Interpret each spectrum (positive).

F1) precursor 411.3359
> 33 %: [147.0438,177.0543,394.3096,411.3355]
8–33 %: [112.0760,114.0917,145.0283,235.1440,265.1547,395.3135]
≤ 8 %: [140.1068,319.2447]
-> Precursor loses NH3 to 394.3096. Small ions: 140.1068 C8H14NO+, 114.0917 C6H12NO+, 112.0760 C6H10NO+. No formula scored well. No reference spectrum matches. Retention 3.7 min.

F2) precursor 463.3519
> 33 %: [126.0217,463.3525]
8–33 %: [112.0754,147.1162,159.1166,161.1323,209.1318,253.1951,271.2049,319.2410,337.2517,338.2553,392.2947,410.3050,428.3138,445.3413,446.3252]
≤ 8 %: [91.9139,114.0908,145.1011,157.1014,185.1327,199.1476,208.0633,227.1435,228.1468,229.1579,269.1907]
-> Ion formula probably C27H47N2O4+. Retention 3.8 min.
Peak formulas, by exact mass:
- 112.0754 = C6H10NO+
- 114.0908 = C6H12NO+
- 145.1011 = C11H13+
- 147.1162 = C11H15+
- 157.1014 = C12H13+
- 159.1166 = C12H15+
- 161.1323 = C12H17+
- 185.1327 = C14H17+
- 199.1476 = C15H19+
- 209.1318 = C16H17+
- 227.1435 = C16H19O+
- 229.1579 = C16H21O+
- 253.1951 = C19H25+
- 271.2049 = C19H27O+ (C8H20N2O3 lost)
- 319.2410 = C24H31+ (C3H16N2O4 lost)
- 337.2517 = C24H33O+ (C3H14N2O3 lost)
- 338.2553 = C19H34N2O3+•
- 392.2947 = C27H38NO+ (H9NO3 lost)
- 410.3050 = C27H40NO2+ (2 H2O + NH3 lost)
- 428.3138 = C27H42NO3+ (H2O + NH3 lost)
- 445.3413 = C27H45N2O3+ (H2O lost)
- 446.3252 = C27H44NO4+ (NH3 lost)
- 463.3525 = C27H47N2O4+ (precursor)

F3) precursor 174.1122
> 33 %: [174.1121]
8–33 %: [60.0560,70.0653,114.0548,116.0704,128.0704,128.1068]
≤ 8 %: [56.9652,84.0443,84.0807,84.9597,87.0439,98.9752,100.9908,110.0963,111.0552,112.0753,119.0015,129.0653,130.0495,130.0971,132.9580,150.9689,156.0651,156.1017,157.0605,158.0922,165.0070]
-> Ion C8H16NO3+, likely [M+H]+ of C8H15NO3; structure open. Retention 0.3 min.
Peak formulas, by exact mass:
- 70.0653 = C4H8N+ (C4H8O3 lost)
- 84.0443 = C4H6NO+ (C4H10O2 lost)
- 84.0807 = C5H10N+ (C3H6O3 lost)
- 87.0439 = C4H7O2+ (C4H9NO lost)
- 110.0963 = C7H12N+ (CH2O2 + H2O lost)
- 112.0753 = C6H10NO+ (C2H6O2 lost)
- 114.0548 = C5H8NO2+ (C3H8O lost)
- 116.0704 = C5H10NO2+ (C3H6O lost)
- 128.0704 = C6H10NO2+ (C2H6O lost)
- 128.1068 = C7H14NO+ (CH2O2 lost)
- 130.0495 = C5H8NO3+ (C3H8 lost)
- 156.1017 = C8H14NO2+ (H2O lost)
- 174.1121 = C8H16NO3+ (precursor)

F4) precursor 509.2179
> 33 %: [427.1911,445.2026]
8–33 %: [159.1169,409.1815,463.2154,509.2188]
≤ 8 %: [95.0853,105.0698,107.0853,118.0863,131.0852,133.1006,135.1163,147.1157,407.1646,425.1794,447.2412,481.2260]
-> Precursor loses CH2O2 + H2O to 445.2026. Small ions: 159.1169 C12H15+, 107.0853 C8H11+, 105.0698 C8H9+. No formula scored well. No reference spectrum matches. Retention 4.7 min.

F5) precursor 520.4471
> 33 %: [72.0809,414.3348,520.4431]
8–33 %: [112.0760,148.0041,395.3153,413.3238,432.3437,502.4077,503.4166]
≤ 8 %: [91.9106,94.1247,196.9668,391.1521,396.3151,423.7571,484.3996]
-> Small ions: 112.0760 C6H10NO+, 72.0809 C4H10N+. No formula scored well. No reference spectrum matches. Retention 3.7 min.

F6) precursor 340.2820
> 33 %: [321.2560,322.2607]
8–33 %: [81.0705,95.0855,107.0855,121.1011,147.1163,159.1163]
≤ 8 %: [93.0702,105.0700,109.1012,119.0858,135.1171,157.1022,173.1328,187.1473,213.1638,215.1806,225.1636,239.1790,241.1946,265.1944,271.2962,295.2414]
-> Small ions: 135.1171 C10H15+, 121.1011 C9H13+, 119.0858 C9H11+, 109.1012 C8H13+, 107.0855 C8H11+, 105.0700 C8H9+, 95.0855 C7H11+, 93.0702 C7H9+, 81.0705 C6H9+. No formula scored well. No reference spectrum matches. Retention 5.7 min.

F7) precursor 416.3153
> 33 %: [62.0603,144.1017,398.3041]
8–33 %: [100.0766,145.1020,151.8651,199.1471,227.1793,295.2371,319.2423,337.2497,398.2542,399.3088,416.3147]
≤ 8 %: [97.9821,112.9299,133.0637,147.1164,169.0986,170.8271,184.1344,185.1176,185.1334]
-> Likely CC(CCC(=O)OCCN)C1CCC2C3C(O)CC4CC(O)CCC4(C)C3CC(O)C12C (C26H45NO5, [M+H-2H2O]+). Class: Steroids and steroid derivatives. Retention 4.0 min.
Possible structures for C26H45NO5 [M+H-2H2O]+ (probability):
- CC(CCC(=O)OCCN)C1CCC2C3C(O)CC4CC(O)CCC4(C)C3CC(O)C12C 80%
- something else 20%
Peak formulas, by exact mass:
- 62.0603 = C2H8NO+
- 133.0637 = C9H9O+
- 144.1017 = C7H14NO2+ from *C(C)CCC(=O)OCCN
- 147.1164 = C11H15+
- 185.1176 = C10H17O3+
- 199.1471 = C15H19+
- 227.1793 = C17H23+ (C9H19NO3 lost)
- 319.2423 = C24H31+ (C2H11NO3 lost)
- 398.3041 = C26H40NO2+ (H2O lost)
- 416.3147 = C26H42NO3+ (precursor)

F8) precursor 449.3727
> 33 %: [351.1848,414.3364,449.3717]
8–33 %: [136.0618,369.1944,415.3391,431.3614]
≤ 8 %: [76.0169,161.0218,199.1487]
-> Ion C27H49N2O3+, likely [M+H]+ of C27H48N2O3; structure open. This scan alone may not settle the call. Retention 4.1 min.
Possible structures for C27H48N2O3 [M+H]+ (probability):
- CC(CCC(=O)NCCCN)C1CCC2C3CC(O)C4CC(O)CCC4(C)C3CCC12C (in silico) 10%
- CC(CCC(=O)NCCCN)C1CCC2C3CCC4CC(O)CCC4(C)C3CC(O)C12C (in silico) 8%
- something else 82%
Peak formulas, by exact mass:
- 199.1487 = C15H19+
- 414.3364 = C27H44NO2+ (H2O + NH3 lost)
- 431.3614 = C27H47N2O2+ (H2O lost)
- 449.3717 = C27H49N2O3+ (precursor)

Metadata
Species: Mus musculus
Instrument: Q Exactive
Study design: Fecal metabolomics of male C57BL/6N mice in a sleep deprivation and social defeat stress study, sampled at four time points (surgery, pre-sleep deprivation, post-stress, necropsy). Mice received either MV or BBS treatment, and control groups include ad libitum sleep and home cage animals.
Treatment: MV
Extract: methanol-water (1:1)
Material: stool
Latitude and longitude as deposited: 42.06 N, 87.67 W
Sleep: ad libitum
Strain: C57BL/6N
Time: post stress
Method: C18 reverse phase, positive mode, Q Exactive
Dataset: ONR Primary - Stool
